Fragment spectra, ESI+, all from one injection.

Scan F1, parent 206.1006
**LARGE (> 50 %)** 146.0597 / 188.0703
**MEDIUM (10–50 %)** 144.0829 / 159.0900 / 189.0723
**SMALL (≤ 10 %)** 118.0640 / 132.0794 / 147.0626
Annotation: Likely Tryptophan, NC(Cc1c[nH]c2ccccc12)C(=O)O (C11H12N2O2, [M+H]+). Class: Indoles and derivatives. What was isolated is the M+1 isotope of that ion. RT = 101 s

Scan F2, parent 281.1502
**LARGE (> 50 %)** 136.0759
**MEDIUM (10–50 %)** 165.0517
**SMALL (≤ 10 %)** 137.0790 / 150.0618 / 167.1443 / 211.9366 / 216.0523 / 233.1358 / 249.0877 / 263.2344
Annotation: Ion C14H21N2O4+, likely [M+H]+ of C14H20N2O4; structure open. RT = 88 s.
Annotated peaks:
136.0759 C8H10NO+

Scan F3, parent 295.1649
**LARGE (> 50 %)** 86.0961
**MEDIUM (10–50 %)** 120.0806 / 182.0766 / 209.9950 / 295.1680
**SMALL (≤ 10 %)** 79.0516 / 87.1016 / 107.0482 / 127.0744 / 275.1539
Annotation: Ion C15H23N2O4+, likely [M+H]+ of C15H22N2O4; structure open. Class: Carboxylic acids and derivatives. RT = 124 s.
Annotated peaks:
127.0744 C7H11O2+
120.0806 C8H10N+
107.0482 C7H7O+
86.0961 C5H12N+
Ranked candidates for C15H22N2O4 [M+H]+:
H-Leu-Tyr-OH, CC(C)CC(N)C(=O)NC(Cc1ccc(O)cc1)C(=O)O: 0.16
Ile-Tyr, CCC(C)C(N)C(=O)NC(Cc1ccc(O)cc1)C(=O)O: 0.09
other: 0.75

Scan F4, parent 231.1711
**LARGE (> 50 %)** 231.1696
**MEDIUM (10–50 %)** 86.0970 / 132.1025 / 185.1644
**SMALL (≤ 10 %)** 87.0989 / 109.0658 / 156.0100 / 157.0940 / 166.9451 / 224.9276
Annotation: Ion C11H23N2O3+, likely [M+H]+ of C11H22N2O3; structure open. RT = 108 s

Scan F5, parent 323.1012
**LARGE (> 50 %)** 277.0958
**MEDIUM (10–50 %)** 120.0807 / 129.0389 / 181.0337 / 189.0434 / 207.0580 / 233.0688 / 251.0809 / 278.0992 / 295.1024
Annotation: Best ion formula, uncertain: C18H15N2O4+. A better scan would help confirm this. RT = 115 s.
Annotated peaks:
277.0958 C17H13N2O2+
251.0809 C15H11N2O2+
233.0688 C15H9N2O+
120.0807 C8H10N+

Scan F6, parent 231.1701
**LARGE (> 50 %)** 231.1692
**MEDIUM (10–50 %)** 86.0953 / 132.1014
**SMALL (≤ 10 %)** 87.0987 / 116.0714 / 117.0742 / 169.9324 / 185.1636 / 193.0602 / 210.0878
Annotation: Ion C11H23N2O3+, likely [M+H]+ of C11H22N2O3; structure open. Class: Carboxylic acids and derivatives. A better scan would help confirm this. RT = 109 s.
Annotated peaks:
231.1692 precursor
185.1636 C10H21N2O+
132.1014 C6H14NO2+
86.0953 C5H12N+
Ranked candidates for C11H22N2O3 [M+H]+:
Valylleucine, CC(C)CC(NC(=O)C(N)C(C)C)C(=O)O: 0.07
ValylIsoleucine, CCC(C)C(NC(=O)C(N)C(C)C)C(=O)O: 0.06
Leucylvaline, CC(C)CC(N)C(=O)NC(C(=O)O)C(C)C: 0.05
CCCCNCC(=O)NC(C(=O)O)C(C)C: 0.03
2-(5-aminopentanoylamino)-4-methylpentanoic acid, CC(C)CC(NC(=O)CCCCN)C(=O)O: 0.03
other: 0.76

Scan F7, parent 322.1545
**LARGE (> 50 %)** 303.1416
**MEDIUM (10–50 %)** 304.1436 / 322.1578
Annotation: Best ion formula, uncertain: C19H20N3O2+. A better scan would help confirm this. RT = 128 s

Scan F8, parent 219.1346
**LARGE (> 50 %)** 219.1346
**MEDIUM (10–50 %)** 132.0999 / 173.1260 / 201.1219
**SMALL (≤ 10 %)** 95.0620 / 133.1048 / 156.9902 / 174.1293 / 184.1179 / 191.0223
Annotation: No formula scored well. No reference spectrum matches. RT = 52 s

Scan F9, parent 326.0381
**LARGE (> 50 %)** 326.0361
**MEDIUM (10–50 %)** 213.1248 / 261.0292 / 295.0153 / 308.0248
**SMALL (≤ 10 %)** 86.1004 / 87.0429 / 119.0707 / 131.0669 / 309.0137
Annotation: Best ion formula, uncertain: C11H12N5O3S2+. A better scan would help confirm this. RT = 130 s

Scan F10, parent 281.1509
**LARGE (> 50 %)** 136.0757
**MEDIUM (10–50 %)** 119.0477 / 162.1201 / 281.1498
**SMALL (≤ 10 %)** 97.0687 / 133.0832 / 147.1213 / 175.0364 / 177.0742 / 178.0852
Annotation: Ion C14H21N2O4+, likely [M+H]+ of C14H20N2O4; structure open. A better scan would help confirm this. RT = 87 s.
Annotated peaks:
281.1498 precursor
178.0852 C10H12NO2+
136.0757 C8H10NO+
119.0477 C8H7O+

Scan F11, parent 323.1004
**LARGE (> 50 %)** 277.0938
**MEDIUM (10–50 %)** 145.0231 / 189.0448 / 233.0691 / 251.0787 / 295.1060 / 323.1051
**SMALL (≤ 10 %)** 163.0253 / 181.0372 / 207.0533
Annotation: Best ion formula, uncertain: C16H16N2NaO4+. RT = 118 s.
Annotated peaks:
277.0938 C15H14N2NaO2+
251.0787 C13H12N2NaO2+
233.0691 C15H9N2O+
181.0372 C9H6N2NaO+
145.0231 C4H5N2O4+

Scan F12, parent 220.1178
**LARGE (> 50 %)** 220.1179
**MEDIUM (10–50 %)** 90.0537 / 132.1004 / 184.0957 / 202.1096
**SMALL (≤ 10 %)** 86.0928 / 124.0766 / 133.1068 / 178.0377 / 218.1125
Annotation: Ion C9H18NO5+, likely [M+H]+ of C9H17NO5; structure open. RT = 59 s

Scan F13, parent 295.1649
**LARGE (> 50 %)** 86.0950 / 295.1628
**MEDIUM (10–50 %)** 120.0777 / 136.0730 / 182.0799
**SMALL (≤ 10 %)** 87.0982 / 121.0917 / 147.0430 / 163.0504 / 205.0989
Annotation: Ion C15H23N2O4+, likely [M+H]+ of C15H22N2O4; structure open. RT = 123 s

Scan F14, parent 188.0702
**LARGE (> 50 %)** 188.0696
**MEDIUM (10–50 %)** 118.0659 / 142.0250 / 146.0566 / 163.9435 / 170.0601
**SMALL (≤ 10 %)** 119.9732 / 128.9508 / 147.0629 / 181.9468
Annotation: Ion formula C11H10NO2+; adduct and structure open. RT = 100 s

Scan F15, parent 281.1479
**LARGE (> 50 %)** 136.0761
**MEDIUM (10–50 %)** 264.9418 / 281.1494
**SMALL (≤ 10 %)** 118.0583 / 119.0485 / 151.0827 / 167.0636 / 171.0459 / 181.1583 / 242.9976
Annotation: Ion C14H21N2O4+, likely [M+H]+ of C14H20N2O4; structure open. A better scan would help confirm this. RT = 86 s.
Annotated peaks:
281.1494 precursor
181.1583 C12H21O+
136.0761 C8H10NO+
119.0485 C8H7O+

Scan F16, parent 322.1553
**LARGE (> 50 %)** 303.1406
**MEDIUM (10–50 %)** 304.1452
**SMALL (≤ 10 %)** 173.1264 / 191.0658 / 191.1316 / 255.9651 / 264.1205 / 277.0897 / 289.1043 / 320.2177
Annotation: Best ion formula, uncertain: C19H20N3O2+. A better scan would help confirm this. RT = 124 s

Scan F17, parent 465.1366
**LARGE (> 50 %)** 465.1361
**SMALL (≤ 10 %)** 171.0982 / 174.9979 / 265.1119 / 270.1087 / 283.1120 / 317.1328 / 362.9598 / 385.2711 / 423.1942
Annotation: Best ion formula, uncertain: C20H26NaO11+. A better scan would help confirm this. RT = 133 s

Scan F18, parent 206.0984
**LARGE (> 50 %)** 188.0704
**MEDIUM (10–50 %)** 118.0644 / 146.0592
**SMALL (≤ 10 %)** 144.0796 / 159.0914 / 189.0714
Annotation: By mass alone: 144.0796 C10H10N+, 118.0644 C8H8N+. No formula scored well. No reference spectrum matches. RT = 103 s

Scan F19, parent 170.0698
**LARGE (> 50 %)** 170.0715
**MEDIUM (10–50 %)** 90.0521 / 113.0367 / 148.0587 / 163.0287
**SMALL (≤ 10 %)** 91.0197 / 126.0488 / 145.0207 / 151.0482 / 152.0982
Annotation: No formula scored well. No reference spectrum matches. RT = 35 s

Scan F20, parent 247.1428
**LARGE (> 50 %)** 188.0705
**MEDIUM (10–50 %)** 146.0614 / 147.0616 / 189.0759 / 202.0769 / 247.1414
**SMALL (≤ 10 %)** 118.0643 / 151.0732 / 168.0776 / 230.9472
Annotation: Best ion formula, uncertain: C14H19N2O2+. A better scan would help confirm this. RT = 123 s.
Annotated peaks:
247.1414 precursor
188.0705 C11H10NO2+
118.0643 C8H8N+

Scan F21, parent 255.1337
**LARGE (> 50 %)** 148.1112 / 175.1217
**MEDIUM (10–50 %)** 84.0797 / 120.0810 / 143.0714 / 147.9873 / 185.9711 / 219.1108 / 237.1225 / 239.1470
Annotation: Tentatively pyrraline, NC(CCCCn1c(C=O)ccc1CO)C(=O)O (C12H18N2O4, [M+H]+). RT = 98 s.
Annotated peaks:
237.1225 C12H17N2O3+
219.1108 C12H15N2O2+
175.1217 C11H15N2+
148.1112 C10H14N+
143.0714 C10H9N+•
120.0810 C8H10N+
84.0797 C5H10N+
Ranked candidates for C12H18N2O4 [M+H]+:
pyrraline, NC(CCCCn1c(C=O)ccc1CO)C(=O)O: 0.52
other: 0.48

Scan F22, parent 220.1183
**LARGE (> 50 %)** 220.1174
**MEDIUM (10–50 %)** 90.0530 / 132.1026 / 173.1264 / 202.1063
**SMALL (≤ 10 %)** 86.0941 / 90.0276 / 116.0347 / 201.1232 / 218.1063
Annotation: Best ion formula, uncertain: C9H18NO5+. RT = 65 s

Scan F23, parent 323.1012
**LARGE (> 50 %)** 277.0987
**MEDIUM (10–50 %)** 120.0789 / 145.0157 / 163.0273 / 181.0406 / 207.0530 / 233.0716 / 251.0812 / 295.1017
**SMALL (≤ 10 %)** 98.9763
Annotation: Best ion formula, uncertain: C18H15N2O4+. A better scan would help confirm this. RT = 117 s

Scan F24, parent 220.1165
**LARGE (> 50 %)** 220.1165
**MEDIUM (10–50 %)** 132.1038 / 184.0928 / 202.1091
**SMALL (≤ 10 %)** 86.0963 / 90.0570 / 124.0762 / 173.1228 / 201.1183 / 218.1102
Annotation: Ion formula C9H18NO5+; adduct and structure open. A better scan would help confirm this. RT = 64 s

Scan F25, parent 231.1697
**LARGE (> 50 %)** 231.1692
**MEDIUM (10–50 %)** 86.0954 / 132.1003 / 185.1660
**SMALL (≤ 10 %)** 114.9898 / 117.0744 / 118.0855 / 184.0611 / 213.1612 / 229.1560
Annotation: Ion C11H23N2O3+, likely [M+H]+ of C11H22N2O3; structure open. RT = 107 s

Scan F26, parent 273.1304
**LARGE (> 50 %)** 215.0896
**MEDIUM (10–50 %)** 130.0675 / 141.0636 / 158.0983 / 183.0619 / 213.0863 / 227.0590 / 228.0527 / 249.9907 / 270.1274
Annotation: No formula scored well. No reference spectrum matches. RT = 122 s

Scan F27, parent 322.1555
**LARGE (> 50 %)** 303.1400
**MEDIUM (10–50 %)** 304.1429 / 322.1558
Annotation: Best ion formula, uncertain: C19H20N3O2+. A better scan would help confirm this. RT = 126 s

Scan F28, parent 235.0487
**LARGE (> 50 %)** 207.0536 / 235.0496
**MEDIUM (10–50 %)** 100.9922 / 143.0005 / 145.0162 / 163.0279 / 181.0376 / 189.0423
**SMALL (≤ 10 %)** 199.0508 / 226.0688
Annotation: Reads as metal adduct ion. RT = 36 s

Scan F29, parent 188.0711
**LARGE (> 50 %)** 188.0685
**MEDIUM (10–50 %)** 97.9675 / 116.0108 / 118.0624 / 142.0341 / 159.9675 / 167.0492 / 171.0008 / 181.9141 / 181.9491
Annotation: Ion formula C11H10NO2+; adduct and structure open. A better scan would help confirm this. Much of the strong signal is not assigned to this ion. RT = 99 s

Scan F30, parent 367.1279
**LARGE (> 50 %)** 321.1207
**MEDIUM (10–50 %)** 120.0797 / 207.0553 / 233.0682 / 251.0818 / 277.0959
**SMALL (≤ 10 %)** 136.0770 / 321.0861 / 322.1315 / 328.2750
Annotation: Best ion formula, uncertain: C20H19N2O5+. RT = 134 s.
Annotated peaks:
321.1207 C19H17N2O3+
321.0861 C18H13N2O4+
277.0959 C17H13N2O2+
251.0818 C15H11N2O2+
233.0682 C12H11NO4+•
207.0553 C13H7N2O+
120.0797 C8H10N+

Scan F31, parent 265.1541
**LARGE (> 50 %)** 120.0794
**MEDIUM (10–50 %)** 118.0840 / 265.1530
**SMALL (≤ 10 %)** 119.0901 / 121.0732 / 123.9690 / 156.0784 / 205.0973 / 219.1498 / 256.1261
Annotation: Ion C14H21N2O3+, likely [M+H]+ of C14H20N2O3; structure open. A better scan would help confirm this. RT = 133 s.
Annotated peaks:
265.1530 precursor
205.0973 C11H13N2O2+
120.0794 C8H10N+
Ranked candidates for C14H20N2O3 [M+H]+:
Phenylalanylvaline, CC(C)C(NC(=O)C(N)Cc1ccccc1)C(=O)O: 0.18
other: 0.82

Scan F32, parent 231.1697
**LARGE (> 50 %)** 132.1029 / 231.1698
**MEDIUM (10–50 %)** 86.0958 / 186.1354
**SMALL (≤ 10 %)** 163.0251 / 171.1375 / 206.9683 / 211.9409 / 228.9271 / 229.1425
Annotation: Ion formula C11H23N2O3+; adduct and structure open. A better scan would help confirm this. RT = 106 s

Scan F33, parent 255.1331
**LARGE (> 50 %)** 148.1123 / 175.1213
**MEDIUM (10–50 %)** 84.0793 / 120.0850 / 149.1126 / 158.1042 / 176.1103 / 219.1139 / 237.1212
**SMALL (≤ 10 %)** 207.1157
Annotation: [M+H]+ of C12H18N2O4; a weak lead is pyrraline, NC(CCCCn1c(C=O)ccc1CO)C(=O)O or something close to it. A better scan would help confirm this. RT = 100 s.
Annotated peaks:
237.1212 C12H17N2O3+
175.1213 C11H15N2+
148.1123 C10H14N+
Ranked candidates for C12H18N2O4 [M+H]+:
pyrraline, NC(CCCCn1c(C=O)ccc1CO)C(=O)O: 0.46
other: 0.54

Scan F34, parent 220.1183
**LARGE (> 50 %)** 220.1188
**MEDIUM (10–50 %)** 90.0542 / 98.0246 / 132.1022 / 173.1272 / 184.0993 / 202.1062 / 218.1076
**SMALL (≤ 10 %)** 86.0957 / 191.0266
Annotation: Losses from the precursor: H2O to 202.1062. By mass alone: 132.1022 C6H14NO2+, 90.0542 C3H8NO2+, 86.0957 C5H12N+. Commonly read as 86.0957 (leucine or isoleucine immonium), though other structures fit. No formula scored well. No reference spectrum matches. RT = 63 s

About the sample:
Organism: Homo sapiens
Acquired on: maXis impact HD
Sample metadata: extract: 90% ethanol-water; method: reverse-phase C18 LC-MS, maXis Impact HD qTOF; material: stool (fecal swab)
Project: American Gut Phase 1 - Metabolomics
MassIVE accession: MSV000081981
